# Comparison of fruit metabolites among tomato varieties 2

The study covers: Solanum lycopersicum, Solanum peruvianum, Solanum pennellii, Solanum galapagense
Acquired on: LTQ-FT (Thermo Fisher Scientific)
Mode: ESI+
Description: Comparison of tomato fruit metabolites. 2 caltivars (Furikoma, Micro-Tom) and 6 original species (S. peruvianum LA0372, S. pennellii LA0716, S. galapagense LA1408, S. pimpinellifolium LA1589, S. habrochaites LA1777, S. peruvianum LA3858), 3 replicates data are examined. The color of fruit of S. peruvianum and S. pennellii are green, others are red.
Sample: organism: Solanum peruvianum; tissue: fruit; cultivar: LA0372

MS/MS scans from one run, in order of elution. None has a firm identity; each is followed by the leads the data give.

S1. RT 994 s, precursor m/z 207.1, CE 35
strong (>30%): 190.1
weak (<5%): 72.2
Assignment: Composition C12H19N2O+; not identified further. This scan alone may not settle the call.

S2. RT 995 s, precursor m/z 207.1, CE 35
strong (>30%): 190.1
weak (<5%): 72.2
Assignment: Composition C12H19N2O+; not identified further. This scan alone may not settle the call.

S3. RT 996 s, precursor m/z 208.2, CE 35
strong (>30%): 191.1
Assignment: Best ion formula, uncertain: C12H19N2O+. The selected precursor is its M+1 isotope peak.

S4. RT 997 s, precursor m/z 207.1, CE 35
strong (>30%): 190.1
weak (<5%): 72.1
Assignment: Composition C12H19N2O+; not identified further. This scan alone may not settle the call.

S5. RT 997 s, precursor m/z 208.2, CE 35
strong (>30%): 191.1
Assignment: Best ion formula, uncertain: C12H19N2O+. The selected precursor is its M+1 isotope peak.

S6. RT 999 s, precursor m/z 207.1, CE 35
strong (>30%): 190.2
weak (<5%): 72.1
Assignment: Composition C12H19N2O+; not identified further. This scan alone may not settle the call.

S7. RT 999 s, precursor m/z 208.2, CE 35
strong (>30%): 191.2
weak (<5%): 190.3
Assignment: Best ion formula, uncertain: C12H19N2O+. The selected precursor is its M+1 isotope peak.

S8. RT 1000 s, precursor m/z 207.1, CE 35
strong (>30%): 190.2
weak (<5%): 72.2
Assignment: Composition C12H19N2O+; not identified further. This scan alone may not settle the call.

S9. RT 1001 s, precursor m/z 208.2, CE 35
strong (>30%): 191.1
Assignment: Best ion formula, uncertain: C12H19N2O+. The selected precursor is its M+1 isotope peak.

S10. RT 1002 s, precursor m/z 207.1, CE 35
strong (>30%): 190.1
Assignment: Composition C12H19N2O+; not identified further. This scan alone may not settle the call.

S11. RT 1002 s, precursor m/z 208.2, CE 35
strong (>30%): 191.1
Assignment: Composition C12H19N2O+; not identified further. The selected precursor is its M+1 isotope peak.

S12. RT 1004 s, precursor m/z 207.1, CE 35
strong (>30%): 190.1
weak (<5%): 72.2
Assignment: Composition C12H19N2O+; not identified further. This scan alone may not settle the call.

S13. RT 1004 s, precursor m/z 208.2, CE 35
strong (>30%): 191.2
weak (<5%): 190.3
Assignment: Best ion formula, uncertain: C12H19N2O+. The selected precursor is its M+1 isotope peak.

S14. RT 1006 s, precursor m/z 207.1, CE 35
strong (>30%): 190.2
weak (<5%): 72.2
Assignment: Composition C12H19N2O+; not identified further. This scan alone may not settle the call.

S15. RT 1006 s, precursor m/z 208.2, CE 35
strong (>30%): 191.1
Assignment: Best ion formula, uncertain: C12H19N2O+. The selected precursor is its M+1 isotope peak.

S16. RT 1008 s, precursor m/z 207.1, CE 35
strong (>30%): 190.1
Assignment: Composition C12H19N2O+; not identified further. This scan alone may not settle the call.

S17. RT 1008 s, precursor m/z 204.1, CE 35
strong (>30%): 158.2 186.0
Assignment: Best ion formula, uncertain: C8H14NO5+. This scan alone may not settle the call.

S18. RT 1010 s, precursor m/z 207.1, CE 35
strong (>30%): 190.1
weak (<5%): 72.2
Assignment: Best ion formula, uncertain: C12H19N2O+. This scan alone may not settle the call.

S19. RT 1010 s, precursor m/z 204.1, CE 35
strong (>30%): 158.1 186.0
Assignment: Best ion formula, uncertain: C8H14NO5+. This scan alone may not settle the call.

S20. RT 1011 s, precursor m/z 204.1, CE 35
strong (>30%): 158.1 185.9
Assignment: Best ion formula, uncertain: C8H14NO5+. This scan alone may not settle the call.

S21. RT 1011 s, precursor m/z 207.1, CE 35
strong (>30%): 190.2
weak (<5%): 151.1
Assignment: Best ion formula, uncertain: C12H19N2O+. This scan alone may not settle the call.

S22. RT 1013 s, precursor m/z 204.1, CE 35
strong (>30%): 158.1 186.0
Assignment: Best ion formula, uncertain: C8H14NO5+. This scan alone may not settle the call.

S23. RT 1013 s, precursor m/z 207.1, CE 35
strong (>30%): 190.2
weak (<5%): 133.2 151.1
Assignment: Best ion formula, uncertain: C12H19N2O+. This scan alone may not settle the call.

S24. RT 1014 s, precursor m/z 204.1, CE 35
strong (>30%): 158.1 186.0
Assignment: Best ion formula, uncertain: C8H14NO5+. This scan alone may not settle the call.

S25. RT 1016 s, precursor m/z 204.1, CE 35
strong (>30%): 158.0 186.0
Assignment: Best ion formula, uncertain: C8H14NO5+. This scan alone may not settle the call.

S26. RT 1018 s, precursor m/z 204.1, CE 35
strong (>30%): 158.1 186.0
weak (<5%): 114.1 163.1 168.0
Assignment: Best ion formula, uncertain: C8H14NO5+. This scan alone may not settle the call.

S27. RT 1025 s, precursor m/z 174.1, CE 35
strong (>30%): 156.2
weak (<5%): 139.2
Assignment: Best ion formula, uncertain: C9H20NO2+. This scan alone may not settle the call.

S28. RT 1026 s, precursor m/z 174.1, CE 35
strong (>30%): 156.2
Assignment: Best ion formula, uncertain: C9H20NO2+. This scan alone may not settle the call.

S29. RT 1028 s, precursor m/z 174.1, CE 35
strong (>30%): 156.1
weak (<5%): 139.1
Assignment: Best ion formula, uncertain: C9H20NO2+. This scan alone may not settle the call.
